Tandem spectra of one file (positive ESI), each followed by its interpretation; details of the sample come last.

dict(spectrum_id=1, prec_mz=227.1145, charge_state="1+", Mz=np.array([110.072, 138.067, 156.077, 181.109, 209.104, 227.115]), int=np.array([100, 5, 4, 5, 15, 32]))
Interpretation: Losses from the precursor: H2O to 209.104. [M+H]+ of C9H14N4O3; a weak lead is CC(NC(=O)C(N)Cc1cnc[nH]1)C(=O)O or something close to it. Elutes at 9.5 min. CE 30.

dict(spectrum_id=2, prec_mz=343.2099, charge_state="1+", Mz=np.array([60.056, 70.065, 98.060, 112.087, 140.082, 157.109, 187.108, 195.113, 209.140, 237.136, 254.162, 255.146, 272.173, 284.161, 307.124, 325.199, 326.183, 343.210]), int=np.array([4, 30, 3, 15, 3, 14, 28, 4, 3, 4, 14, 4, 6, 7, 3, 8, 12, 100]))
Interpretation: Losses from the precursor: NH3 to 326.183, H2O to 325.199. [M+H]+ of C14H26N6O4; a weak lead is Arg-Pro-Ala, CC(NC(=O)C1CCCN1C(=O)C(N)CCCN=C(N)N)C(=O)O or something close to it. Elutes at 9.5 min. CE 30.
Structure candidates for C14H26N6O4 [M+H]+, most likely first: Arg-Pro-Ala, CC(NC(=O)C1CCCN1C(=O)C(N)CCCN=C(N)N)C(=O)O 35%; other 65%

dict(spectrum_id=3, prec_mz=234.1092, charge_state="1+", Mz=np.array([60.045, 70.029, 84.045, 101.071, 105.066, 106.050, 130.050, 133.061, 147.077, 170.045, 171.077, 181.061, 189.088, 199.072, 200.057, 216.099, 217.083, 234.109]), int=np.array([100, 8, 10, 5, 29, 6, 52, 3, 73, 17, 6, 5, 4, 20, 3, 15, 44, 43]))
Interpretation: Losses from the precursor: NH3 to 217.083, H2O to 216.099, H2O + NH3 to 199.072, C5H7NO3 to 105.066. [M+H]+ of C8H15N3O5; a weak lead is Ser-Gln, NC(=O)CCC(NC(=O)C(N)CO)C(=O)O or something close to it. Likely class: Carboxylic acids and derivatives. Elutes at 9.5 min. CE 30.
Structure candidates for C8H15N3O5 [M+H]+, most likely first: Ser-Gln, NC(=O)CCC(NC(=O)C(N)CO)C(=O)O 64%; other 36%

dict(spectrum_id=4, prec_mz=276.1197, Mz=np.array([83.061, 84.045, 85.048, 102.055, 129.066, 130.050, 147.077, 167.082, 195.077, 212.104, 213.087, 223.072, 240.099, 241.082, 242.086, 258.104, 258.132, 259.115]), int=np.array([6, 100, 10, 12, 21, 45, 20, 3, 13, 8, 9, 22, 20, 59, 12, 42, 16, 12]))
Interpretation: Losses from the precursor: H2O + NH3 to 241.082, 2 H2O to 240.099, C5H7NO3 to 147.077. [M+H]+ of C10H17N3O6; a weak lead is gamma-Glutamylglutamine, NC(=O)CCC(NC(=O)CCC(N)C(=O)O)C(=O)O or something close to it. Likely class: Carboxylic acids and derivatives. Elutes at 9.5 min. CE 30.
Structure candidates for C10H17N3O6 [M+H]+, most likely first: Gln-Glu, NC(=O)CCC(N)C(=O)NC(CCC(=O)O)C(=O)O 7%; Glu-Gln, NC(=O)CCC(NC(=O)C(N)CCC(=O)O)C(=O)O 7%; gamma-Glutamylglutamine, NC(=O)CCC(NC(=O)CCC(N)C(=O)O)C(=O)O 6%; other 80%

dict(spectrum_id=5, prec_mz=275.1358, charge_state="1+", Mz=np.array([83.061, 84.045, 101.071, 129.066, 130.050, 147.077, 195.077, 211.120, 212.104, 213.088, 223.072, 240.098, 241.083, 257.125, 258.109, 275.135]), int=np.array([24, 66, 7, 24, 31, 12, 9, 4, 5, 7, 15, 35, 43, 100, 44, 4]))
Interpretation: Losses from the precursor: NH3 to 258.109, H2O to 257.125, H2O + NH3 to 240.098. [M+H]+ of C10H18N4O5; a weak lead is H-Gln-Gln-OH, NC(=O)CCC(N)C(=O)NC(CCC(N)=O)C(=O)O or something close to it. Elutes at 9.6 min. CE 30.
Structure candidates for C10H18N4O5 [M+H]+, most likely first: H-Gln-Gln-OH, NC(=O)CCC(N)C(=O)NC(CCC(N)=O)C(=O)O 42%; other 58%

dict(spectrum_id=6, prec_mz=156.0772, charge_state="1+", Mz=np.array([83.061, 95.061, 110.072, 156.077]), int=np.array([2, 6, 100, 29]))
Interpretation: Losses from the precursor: CH2O2 to 110.072. [M+H]+ of C6H9N3O2; probably histidine, NC(Cc1c[nH]cn1)C(=O)O or a near isomer. Likely class: Carboxylic acids and derivatives. Elutes at 9.6 min. CE 30.
Structure candidates for C6H9N3O2 [M+H]+, most likely first: histidine, NC(Cc1c[nH]cn1)C(=O)O 45%; other 55%

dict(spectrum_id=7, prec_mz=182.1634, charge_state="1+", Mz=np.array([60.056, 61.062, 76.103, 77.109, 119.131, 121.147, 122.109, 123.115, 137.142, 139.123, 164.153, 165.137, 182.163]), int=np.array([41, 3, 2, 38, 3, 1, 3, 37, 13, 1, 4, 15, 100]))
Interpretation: Losses from the precursor: NH3 to 165.137, H2O to 164.153, CH3NO to 137.142. Elutes at 9.6 min. CE 30.

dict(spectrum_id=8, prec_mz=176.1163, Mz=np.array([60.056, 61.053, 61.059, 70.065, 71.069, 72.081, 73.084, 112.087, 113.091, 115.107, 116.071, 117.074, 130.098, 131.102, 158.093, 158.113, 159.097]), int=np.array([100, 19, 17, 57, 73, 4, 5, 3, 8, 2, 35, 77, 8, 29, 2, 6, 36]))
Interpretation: Small ions: 130.098 C5H12N3O+, 116.071 C5H10NO2+, 70.065 C4H8N+. The spectrum may be mixed. Elutes at 9.6 min. CE 30.

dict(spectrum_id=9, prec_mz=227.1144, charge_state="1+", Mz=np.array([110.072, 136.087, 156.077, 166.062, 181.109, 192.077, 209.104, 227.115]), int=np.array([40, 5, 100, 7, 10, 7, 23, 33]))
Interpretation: Losses from the precursor: H2O to 209.104. [M+H]+ of C9H14N4O3; a weak lead is Alanylhistidine, CC(N)C(=O)NC(Cc1cnc[nH]1)C(=O)O or something close to it. Likely class: Carboxylic acids and derivatives. Elutes at 9.7 min. CE 30.
Structure candidates for C9H14N4O3 [M+H]+, most likely first: Alanylhistidine, CC(N)C(=O)NC(Cc1cnc[nH]1)C(=O)O 66%; 2,5-diamino-3-(1H-imidazol-5-yl)-4-oxohexanoic acid, CC(N)C(=O)C(c1cnc[nH]1)C(N)C(=O)O 6%; other 28%

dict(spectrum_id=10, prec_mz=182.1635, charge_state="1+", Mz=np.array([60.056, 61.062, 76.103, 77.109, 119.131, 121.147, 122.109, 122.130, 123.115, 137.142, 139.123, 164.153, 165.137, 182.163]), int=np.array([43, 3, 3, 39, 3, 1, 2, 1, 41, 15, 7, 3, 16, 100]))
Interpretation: Losses from the precursor: NH3 to 165.137, CH3NO to 137.142. Elutes at 9.7 min. CE 30.

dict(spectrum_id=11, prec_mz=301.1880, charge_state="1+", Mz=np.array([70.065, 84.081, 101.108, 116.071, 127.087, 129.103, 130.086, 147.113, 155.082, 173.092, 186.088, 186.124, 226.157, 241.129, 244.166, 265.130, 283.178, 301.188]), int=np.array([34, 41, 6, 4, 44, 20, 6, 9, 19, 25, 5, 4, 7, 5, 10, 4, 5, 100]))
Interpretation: Losses from the precursor: H2O to 283.178, C2H5NO2 to 226.157. [M+H]+ of C13H24N4O4; a weak lead is glycylprolyllysine, NCCCCC(NC(=O)C1CCCN1C(=O)CN)C(=O)O or something close to it. Likely class: Polypeptides. Elutes at 9.7 min. CE 30.
Structure candidates for C13H24N4O4 [M+H]+, most likely first: glycylprolyllysine, NCCCCC(NC(=O)C1CCCN1C(=O)CN)C(=O)O 52%; other 48%

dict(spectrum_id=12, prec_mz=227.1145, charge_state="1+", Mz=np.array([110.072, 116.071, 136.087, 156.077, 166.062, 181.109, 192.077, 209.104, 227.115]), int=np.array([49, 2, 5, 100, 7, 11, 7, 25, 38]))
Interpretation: Losses from the precursor: H2O to 209.104, CH2O2 to 181.109. [M+H]+ of C9H14N4O3; a weak lead is Alanylhistidine, CC(N)C(=O)NC(Cc1cnc[nH]1)C(=O)O or something close to it. Likely class: Carboxylic acids and derivatives. Elutes at 9.7 min. CE 30.
Structure candidates for C9H14N4O3 [M+H]+, most likely first: Alanylhistidine, CC(N)C(=O)NC(Cc1cnc[nH]1)C(=O)O 66%; 2,5-diamino-3-(1H-imidazol-5-yl)-4-oxohexanoic acid, CC(N)C(=O)C(c1cnc[nH]1)C(N)C(=O)O 6%; other 28%

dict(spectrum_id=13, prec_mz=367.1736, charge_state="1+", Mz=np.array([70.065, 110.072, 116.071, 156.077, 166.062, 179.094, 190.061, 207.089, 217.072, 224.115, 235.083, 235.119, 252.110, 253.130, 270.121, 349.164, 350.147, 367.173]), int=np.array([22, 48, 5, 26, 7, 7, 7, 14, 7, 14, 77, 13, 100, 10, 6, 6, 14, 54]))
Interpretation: Losses from the precursor: NH3 to 350.147. [M+H]+ of C15H22N6O5; probably NC(=O)CC(N)C(=O)NC(Cc1cnc[nH]1)C(=O)N1CCCC1C(=O)O or a near isomer. Likely class: Carboxylic acids and derivatives. Elutes at 9.7 min. CE 30.
Structure candidates for C15H22N6O5 [M+H]+, most likely first: NC(=O)CC(N)C(=O)NC(Cc1cnc[nH]1)C(=O)N1CCCC1C(=O)O 76%; other 24%

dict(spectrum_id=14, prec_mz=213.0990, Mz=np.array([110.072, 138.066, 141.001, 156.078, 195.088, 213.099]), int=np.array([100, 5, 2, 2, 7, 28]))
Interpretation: Small ions: 110.072 C5H8N3+. Elutes at 9.7 min. CE 30.

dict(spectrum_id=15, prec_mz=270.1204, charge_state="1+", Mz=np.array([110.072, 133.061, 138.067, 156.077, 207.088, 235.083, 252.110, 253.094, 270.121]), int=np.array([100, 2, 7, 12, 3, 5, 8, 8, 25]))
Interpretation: [M+H]+ of C10H15N5O4; a weak lead is Histidinyl-Asparagine, NC(=O)CC(NC(=O)C(N)Cc1cnc[nH]1)C(=O)O or something close to it. Likely class: Carboxylic acids and derivatives. Elutes at 9.8 min. CE 30.
Structure candidates for C10H15N5O4 [M+H]+, most likely first: Histidinyl-Asparagine, NC(=O)CC(NC(=O)C(N)Cc1cnc[nH]1)C(=O)O 7%; Asparaginyl-Histidine, NC(=O)CC(N)C(=O)NC(Cc1c[nH]cn1)C(=O)O 6%; other 87%

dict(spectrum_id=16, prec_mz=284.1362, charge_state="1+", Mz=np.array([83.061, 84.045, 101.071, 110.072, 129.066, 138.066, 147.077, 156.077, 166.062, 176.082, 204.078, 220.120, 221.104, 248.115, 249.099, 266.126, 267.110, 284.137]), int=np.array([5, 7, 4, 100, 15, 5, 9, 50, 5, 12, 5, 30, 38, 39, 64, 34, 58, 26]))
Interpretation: Losses from the precursor: NH3 to 267.110, H2O to 266.126, H2O + NH3 to 249.099, 2 H2O to 248.115. [M+H]+ of C11H17N5O4; a weak lead is glutaminylhistidine, NC(=O)CCC(N)C(=O)NC(Cc1cnc[nH]1)C(=O)O or something close to it. Likely class: Carboxylic acids and derivatives. Elutes at 9.8 min. CE 30.
Structure candidates for C11H17N5O4 [M+H]+, most likely first: glutaminylhistidine, NC(=O)CCC(N)C(=O)NC(Cc1cnc[nH]1)C(=O)O 50%; other 50%

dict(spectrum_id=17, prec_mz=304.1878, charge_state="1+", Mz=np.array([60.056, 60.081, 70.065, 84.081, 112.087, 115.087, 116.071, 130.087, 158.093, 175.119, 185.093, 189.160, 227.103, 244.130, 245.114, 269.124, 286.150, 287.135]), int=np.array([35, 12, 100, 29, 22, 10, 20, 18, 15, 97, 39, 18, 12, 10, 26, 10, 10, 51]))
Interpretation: Tentative composition C13H26N3O5+. A better scan would help confirm this. The spectrum may be mixed. Elutes at 9.9 min. CE 30.

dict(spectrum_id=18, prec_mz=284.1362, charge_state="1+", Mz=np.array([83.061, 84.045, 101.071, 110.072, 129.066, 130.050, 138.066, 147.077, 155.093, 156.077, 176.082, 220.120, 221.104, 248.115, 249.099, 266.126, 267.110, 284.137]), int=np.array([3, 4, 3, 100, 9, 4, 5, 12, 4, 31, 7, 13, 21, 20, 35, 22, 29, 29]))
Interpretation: Losses from the precursor: NH3 to 267.110, H2O to 266.126, H2O + NH3 to 249.099, 2 H2O to 248.115. [M+H]+ of C11H17N5O4; a weak lead is glutaminylhistidine, NC(=O)CCC(N)C(=O)NC(Cc1cnc[nH]1)C(=O)O or something close to it. Elutes at 9.9 min. CE 30.
Structure candidates for C11H17N5O4 [M+H]+, most likely first: glutaminylhistidine, NC(=O)CCC(N)C(=O)NC(Cc1cnc[nH]1)C(=O)O 50%; other 50%

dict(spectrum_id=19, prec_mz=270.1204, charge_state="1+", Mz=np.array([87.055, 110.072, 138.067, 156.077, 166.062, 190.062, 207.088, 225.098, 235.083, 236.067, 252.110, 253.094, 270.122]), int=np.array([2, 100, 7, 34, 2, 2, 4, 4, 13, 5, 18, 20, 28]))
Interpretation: Losses from the precursor: NH3 to 253.094, H2O to 252.110, H2O + NH3 to 235.083. [M+H]+ of C10H15N5O4; a weak lead is Histidinyl-Asparagine, NC(=O)CC(NC(=O)C(N)Cc1cnc[nH]1)C(=O)O or something close to it. Likely class: Carboxylic acids and derivatives. Elutes at 10.0 min. CE 30.
Structure candidates for C10H15N5O4 [M+H]+, most likely first: Histidinyl-Asparagine, NC(=O)CC(NC(=O)C(N)Cc1cnc[nH]1)C(=O)O 7%; Asparaginyl-Histidine, NC(=O)CC(N)C(=O)NC(Cc1c[nH]cn1)C(=O)O 6%; other 87%

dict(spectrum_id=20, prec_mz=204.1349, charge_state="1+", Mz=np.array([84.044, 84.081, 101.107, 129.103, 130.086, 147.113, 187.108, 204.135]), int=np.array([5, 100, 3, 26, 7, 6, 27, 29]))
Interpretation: Losses from the precursor: NH3 to 187.108, C2H5NO2 to 129.103. [M+H]+ of C8H17N3O3; a weak lead is GK dipeptide, NCCCCC(NC(=O)CN)C(=O)O or something close to it. Likely class: Carboxylic acids and derivatives. Elutes at 10.0 min. CE 30.
Structure candidates for C8H17N3O3 [M+H]+, most likely first: GK dipeptide, NCCCCC(NC(=O)CN)C(=O)O 51%; lysylglycine, NCCCCC(N)C(=O)NCC(=O)O 10%; other 39%

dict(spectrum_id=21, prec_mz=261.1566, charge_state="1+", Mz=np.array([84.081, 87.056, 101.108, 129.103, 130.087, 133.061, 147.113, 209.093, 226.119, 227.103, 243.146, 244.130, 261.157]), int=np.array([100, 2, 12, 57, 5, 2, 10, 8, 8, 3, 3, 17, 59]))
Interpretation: Losses from the precursor: NH3 to 244.130. [M+H]+ of C10H20N4O4; a weak lead is Asparaginyl-Lysine, NCCCCC(NC(=O)C(N)CC(N)=O)C(=O)O or something close to it. Likely class: Carboxylic acids and derivatives. Elutes at 10.0 min. CE 30.
Structure candidates for C10H20N4O4 [M+H]+, most likely first: Asparaginyl-Lysine, NCCCCC(NC(=O)C(N)CC(N)=O)C(=O)O 65%; other 35%

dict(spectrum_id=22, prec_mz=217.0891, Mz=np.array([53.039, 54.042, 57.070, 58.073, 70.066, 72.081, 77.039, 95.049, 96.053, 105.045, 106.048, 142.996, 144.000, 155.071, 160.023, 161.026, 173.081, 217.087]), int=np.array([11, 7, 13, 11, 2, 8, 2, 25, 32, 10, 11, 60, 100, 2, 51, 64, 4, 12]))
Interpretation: Probably not a sample metabolite as such: magnesium adduct ion, MgC4H16N3O4Na+. Elutes at 10.0 min. CE 30.

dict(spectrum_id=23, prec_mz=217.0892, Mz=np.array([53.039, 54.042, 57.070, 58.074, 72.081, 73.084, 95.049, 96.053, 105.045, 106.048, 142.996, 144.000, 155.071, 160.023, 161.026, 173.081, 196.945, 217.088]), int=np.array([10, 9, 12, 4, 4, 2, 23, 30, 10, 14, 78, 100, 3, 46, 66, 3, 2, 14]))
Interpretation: Probably not a sample metabolite as such: magnesium adduct ion, MgC4H16N3O4Na+. Elutes at 10.1 min. CE 30.

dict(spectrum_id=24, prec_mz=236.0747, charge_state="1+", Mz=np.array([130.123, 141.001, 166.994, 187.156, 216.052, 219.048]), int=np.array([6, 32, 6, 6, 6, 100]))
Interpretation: Losses from the precursor: NH3 to 219.048. Composition C12H14NO2S+; not identified further. A better scan would help confirm this. Elutes at 10.1 min. CE 30.

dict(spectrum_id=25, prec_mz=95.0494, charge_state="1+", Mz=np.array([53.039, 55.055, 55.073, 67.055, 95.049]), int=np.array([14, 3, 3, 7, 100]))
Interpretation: Losses from the precursor: CO to 67.055, C2H2O to 53.039. C6H7O+; most likely C6H6O as [M+H]+. No structure assigned. Elutes at 10.2 min. CE 30.
Structure candidates for C6H6O [M+H]+, most likely first: Phenol, Oc1ccccc1 39%; bicyclo[2.2.0]hex-5-en-2-one, O=C1CC2C=CC12 7%; hex-3-en-5-yn-2-one, C#CC=CC(C)=O 3%; other 51%

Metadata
Organism: Homo sapiens
Instrument: Thermo Q Exactive Plus Orbitrap
Run details: material: jejunum lumen supernatant; method: HILIC, positive mode; time: time point 13; factor: Time point 13
Data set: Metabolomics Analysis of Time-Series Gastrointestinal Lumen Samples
